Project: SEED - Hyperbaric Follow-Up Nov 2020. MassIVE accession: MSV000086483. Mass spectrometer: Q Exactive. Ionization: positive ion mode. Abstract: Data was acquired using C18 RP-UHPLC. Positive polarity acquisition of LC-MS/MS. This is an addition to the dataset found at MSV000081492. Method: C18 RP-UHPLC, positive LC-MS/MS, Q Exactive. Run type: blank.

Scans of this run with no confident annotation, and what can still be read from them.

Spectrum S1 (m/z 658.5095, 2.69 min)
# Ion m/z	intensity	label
56.030	50
89.060	1000	C4H9O2+
133.086	527	C6H13O3+
137.884	77
177.112	78	C8H17O4+
234.865	65
235.973	81
Result: Likely formula C33H68O11 ([M+NH4]+, ion C33H72NO11+). Class: Organooxygen compounds. (p = 0.76).
Structure candidates for C33H68O11 [M+NH4]+, most likely first: C13-Alcohol-10-ethoxylate, CCCCCCCCCCCCCOCCOCCOCCOCCOCCOCCOCCOCCOCCOCCO: 23%; CCCCCCCCCCCC(C)OCCOCCOCCOCCOCCOCCOCCOCCOCCOCCO: 20%; CC(C)CCCCCCCCCCOCCOCCOCCOCCOCCOCCOCCOCCOCCOCCO: 5%; other: 52%

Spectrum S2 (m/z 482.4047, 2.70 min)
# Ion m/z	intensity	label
87.045	27
89.060	1000
90.063	30
97.065	40
109.102	22
133.086	603
134.090	43
177.112	202
195.122	30
239.149	48	C10H23O6+
262.714	21
283.175	727	C12H27O7+ (loss of C13H29N)
284.179	54
392.002	27
Result: Likely formula C25H52O7 ([M+NH4]+, ion C25H56NO7+). Class: Organooxygen compounds. (p = 0.87).
Structure candidates for C25H52O7 [M+NH4]+, most likely first: CCCCCCCCCCCCCOCCOCCOCCOCCOCCOCCO: 27%; CCCCCCCCCCCC(C)OCCOCCOCCOCCOCCOCCO (in silico): 8%; other: 65%

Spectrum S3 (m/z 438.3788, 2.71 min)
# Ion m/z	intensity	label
71.086	32
89.060	1000
95.086	39
133.086	705
151.097	76	C6H15O4+
193.880	38
239.149	657	C10H23O6+ (loss of C13H29N)
240.153	57
279.909	36
321.151	36
346.360	36
Result: Likely formula C23H48O6 ([M+NH4]+, ion C23H52NO6+). Class: Organooxygen compounds. (p = 0.89).
Structure candidates for C23H48O6 [M+NH4]+, most likely first: 2-[2-[2-[2-(2-tridecoxyethoxy)ethoxy]ethoxy]ethoxy]ethanol, CCCCCCCCCCCCCOCCOCCOCCOCCOCCO: 13%; CCCCCCCCCCCC(C)OCCOCCOCCOCCOCCO (in silico): 8%; CCCCCCCC(CCCCC)OCCOCCOCCOCCOCCO: 3%; other: 76%

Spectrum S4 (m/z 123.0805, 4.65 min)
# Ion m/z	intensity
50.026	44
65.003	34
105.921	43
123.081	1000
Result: Ion formula probably C8H11O+.

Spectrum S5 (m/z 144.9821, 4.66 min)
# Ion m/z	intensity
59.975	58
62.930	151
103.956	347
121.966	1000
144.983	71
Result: Reads as inorganic or metal-containing ion. (p = 0.80)

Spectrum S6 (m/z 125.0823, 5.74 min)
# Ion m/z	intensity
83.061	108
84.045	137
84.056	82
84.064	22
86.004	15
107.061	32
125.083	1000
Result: Composition C5H9N4+; not identified further.

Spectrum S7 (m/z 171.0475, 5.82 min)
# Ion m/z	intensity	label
58.066	20
60.045	38
74.061	51
95.086	70	C7H11+ (loss of CO2S)
111.081	62	C7H11O+ (loss of COS)
111.092	27
113.060	26
116.071	29
156.024	678	C7H8O2S+•
157.027	19
171.048	1000	C8H11O2S+ (precursor)
Result: Ion formula probably C8H11O2S+. (p = 0.71)

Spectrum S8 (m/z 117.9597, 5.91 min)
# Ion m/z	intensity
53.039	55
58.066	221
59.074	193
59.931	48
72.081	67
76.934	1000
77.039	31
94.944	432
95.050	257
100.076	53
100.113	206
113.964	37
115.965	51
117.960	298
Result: Reads as inorganic or metal-containing ion. (p = 0.80)

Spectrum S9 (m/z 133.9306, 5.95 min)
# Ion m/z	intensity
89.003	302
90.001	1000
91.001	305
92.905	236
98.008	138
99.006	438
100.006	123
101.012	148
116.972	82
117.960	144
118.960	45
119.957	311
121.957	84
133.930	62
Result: Reads as inorganic or metal-containing ion. (p = 0.80)

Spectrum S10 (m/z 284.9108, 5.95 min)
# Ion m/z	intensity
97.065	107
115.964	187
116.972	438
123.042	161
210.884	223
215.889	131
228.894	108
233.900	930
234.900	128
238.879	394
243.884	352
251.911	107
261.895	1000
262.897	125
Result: Reads as inorganic or metal-containing ion. (p = 0.80)

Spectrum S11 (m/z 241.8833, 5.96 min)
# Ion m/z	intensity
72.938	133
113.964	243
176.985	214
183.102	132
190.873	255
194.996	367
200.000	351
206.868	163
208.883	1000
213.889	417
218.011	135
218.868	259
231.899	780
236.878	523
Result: Reads as inorganic or metal-containing ion. (p = 0.80)

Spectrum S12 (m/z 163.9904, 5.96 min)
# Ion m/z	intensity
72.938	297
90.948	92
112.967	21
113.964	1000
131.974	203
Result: Reads as inorganic or metal-containing ion. (p = 0.80)

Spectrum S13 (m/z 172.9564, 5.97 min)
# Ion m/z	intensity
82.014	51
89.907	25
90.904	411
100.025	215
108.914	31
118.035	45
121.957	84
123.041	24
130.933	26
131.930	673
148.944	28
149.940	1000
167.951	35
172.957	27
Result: Reads as inorganic or metal-containing ion. (p = 0.80)

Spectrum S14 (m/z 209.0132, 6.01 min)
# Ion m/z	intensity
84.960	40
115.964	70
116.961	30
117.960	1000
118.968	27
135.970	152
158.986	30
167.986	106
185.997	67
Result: Reads as inorganic or metal-containing ion. (p = 0.80)

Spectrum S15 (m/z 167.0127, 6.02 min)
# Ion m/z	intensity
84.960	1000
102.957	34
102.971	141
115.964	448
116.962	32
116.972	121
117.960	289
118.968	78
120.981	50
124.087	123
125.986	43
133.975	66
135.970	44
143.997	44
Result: Reads as inorganic or metal-containing ion. (p = 0.80)

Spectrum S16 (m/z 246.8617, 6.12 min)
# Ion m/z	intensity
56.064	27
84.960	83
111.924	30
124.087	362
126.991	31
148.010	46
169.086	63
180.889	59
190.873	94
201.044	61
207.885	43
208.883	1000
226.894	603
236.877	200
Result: Reads as inorganic or metal-containing ion. (p = 0.80)

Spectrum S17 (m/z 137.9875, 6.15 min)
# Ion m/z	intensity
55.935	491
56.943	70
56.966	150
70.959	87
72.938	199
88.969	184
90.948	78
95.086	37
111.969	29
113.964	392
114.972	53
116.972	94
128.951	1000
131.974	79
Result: Reads as inorganic or metal-containing ion. (p = 0.80)

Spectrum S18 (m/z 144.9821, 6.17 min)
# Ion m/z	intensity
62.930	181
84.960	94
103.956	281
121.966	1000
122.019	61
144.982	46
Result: Reads as inorganic or metal-containing ion. (p = 0.80)

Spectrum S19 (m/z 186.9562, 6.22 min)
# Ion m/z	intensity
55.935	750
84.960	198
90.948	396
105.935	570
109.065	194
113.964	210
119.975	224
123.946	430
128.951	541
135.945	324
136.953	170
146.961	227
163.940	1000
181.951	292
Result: Reads as inorganic or metal-containing ion. (p = 0.80)

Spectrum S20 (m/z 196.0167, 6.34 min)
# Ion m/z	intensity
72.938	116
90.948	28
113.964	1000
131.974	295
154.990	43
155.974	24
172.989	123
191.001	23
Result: Reads as inorganic or metal-containing ion. (p = 0.80)

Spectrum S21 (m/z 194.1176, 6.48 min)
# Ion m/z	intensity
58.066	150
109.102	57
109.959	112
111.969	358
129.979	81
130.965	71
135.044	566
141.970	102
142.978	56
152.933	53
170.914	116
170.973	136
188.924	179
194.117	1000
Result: Likely formula C11H15NO2 ([M+H]+, ion C11H16NO2+).

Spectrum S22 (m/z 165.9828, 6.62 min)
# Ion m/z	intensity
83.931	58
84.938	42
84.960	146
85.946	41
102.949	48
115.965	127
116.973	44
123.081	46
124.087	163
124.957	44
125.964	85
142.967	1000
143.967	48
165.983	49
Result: Reads as inorganic or metal-containing ion. (p = 0.80)

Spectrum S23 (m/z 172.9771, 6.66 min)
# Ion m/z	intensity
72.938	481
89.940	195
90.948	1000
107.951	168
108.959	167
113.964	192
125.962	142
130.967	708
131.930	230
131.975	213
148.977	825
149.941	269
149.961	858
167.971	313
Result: Reads as inorganic or metal-containing ion. (p = 0.80)

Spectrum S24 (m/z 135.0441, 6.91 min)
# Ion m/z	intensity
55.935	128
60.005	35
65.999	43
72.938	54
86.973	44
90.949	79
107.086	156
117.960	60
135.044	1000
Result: Ion formula probably C8H7O2+.

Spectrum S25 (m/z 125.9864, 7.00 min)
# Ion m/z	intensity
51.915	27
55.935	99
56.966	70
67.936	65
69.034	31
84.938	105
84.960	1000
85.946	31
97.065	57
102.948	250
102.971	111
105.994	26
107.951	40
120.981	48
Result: Reads as inorganic or metal-containing ion. This scan alone may not settle the call. (p = 0.78)

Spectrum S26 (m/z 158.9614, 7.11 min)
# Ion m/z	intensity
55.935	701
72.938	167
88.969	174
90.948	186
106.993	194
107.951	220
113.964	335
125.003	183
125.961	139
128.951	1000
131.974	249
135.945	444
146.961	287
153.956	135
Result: Reads as inorganic or metal-containing ion. (p = 0.80)

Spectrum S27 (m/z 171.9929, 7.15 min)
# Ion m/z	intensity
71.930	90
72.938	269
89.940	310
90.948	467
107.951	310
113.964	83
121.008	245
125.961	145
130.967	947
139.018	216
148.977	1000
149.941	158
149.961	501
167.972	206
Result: Reads as inorganic or metal-containing ion. (p = 0.80)

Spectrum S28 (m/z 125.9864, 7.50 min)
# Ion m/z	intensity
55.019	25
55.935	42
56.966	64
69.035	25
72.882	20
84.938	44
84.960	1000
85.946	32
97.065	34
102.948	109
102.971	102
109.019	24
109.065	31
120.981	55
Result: Reads as calcium adduct ion (CaC3H4NO2+). (p = 0.65)

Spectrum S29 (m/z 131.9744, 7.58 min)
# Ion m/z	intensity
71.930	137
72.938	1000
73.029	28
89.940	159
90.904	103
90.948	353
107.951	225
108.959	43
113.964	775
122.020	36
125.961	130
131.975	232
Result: Reads as inorganic or metal-containing ion. (p = 0.80)
